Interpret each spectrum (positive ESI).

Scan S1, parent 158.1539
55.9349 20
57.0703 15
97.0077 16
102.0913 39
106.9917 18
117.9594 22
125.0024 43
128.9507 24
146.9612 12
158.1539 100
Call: C9H20NO+; most likely C9H19NO as [M+H]+. No structure assigned. RT = 3.7 min

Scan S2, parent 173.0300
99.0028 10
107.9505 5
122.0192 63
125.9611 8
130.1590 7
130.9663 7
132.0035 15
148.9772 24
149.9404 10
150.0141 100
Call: No confident formula. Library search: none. RT = 4.3 min

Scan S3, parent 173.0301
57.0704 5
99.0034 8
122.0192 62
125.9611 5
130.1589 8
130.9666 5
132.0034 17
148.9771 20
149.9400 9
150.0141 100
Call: No confident formula. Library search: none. RT = 4.8 min

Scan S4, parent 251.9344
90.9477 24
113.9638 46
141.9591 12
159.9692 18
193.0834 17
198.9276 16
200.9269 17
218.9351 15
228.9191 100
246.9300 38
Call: Likely inorganic or metal-containing ion. (p = 0.80). RT = 12.0 min

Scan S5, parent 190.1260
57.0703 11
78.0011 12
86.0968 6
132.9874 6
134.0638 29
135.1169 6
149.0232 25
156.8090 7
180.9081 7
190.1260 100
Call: Tentative composition C9H20NOS+. This spectrum alone may not be enough to confirm it. RT = 7.6 min

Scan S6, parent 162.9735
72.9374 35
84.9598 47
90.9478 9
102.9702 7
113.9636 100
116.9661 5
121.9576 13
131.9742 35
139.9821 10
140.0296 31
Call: Likely inorganic or metal-containing ion. (p = 0.65). RT = 12.2 min

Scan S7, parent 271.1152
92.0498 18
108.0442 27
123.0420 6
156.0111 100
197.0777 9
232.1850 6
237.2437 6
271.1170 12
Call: Small ions: 108.0442 C6H6NO+, 92.0498 C6H6N+. No confident formula. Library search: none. RT = 2.8 min

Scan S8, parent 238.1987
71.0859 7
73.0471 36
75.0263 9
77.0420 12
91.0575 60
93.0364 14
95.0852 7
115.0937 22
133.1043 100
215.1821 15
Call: No confident formula. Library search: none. RT = 7.2 min

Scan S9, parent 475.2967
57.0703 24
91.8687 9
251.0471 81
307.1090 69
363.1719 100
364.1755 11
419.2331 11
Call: [M+H]+ of C28H43O4P; best candidate, uncertain: bis(2,4-ditert-butylphenyl) hydrogen phosphate, CC(C)(C)c1ccc(OP(=O)(O)Oc2ccc(C(C)(C)C)cc2C(C)(C)C)c(C(C)(C)C)c1. Class: Organic phosphoric acids and derivatives. (p = 0.58). RT = 7.5 min.
Possible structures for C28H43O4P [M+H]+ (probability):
58% bis(2,4-ditert-butylphenyl) hydrogen phosphate, CC(C)(C)c1ccc(OP(=O)(O)Oc2ccc(C(C)(C)C)cc2C(C)(C)C)c(C(C)(C)C)c1
42% not listed
Assigned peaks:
57.0703 C4H9+
251.0471 C12H12O4P+
307.1090 C16H20O4P+
363.1719 C20H28O4P+
419.2331 C24H36O4P+

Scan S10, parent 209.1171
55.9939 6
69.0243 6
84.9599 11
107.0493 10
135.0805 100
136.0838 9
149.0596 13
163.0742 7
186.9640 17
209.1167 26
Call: C12H17O3+; most likely C12H16O3 as [M+H]+. No structure assigned. (p = 0.84). RT = 4.0 min.
Assigned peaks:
107.0493 C7H7O+
135.0805 C9H11O+
149.0596 C9H9O2+
209.1167 C12H17O3+ precursor

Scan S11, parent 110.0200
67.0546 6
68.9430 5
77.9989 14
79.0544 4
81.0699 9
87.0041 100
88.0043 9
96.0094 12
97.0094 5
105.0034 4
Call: No confident formula. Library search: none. RT = 3.0 min

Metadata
Mass spectrometer: Q Exactive
Preparation in this study: Bile acid standards analysed by reverse-phase C18 UHPLC on a Thermo Q Exactive in positive electrospray mode with MS/MS; sulfadimethoxine internal standard.
Sample: method: C18 reverse phase, positive ESI, Q Exactive; material: bile acid standard mix; run type: standard
Dataset: ONR Primary Bile acids
Keywords: GNPS, Metabolomics, Bile acids
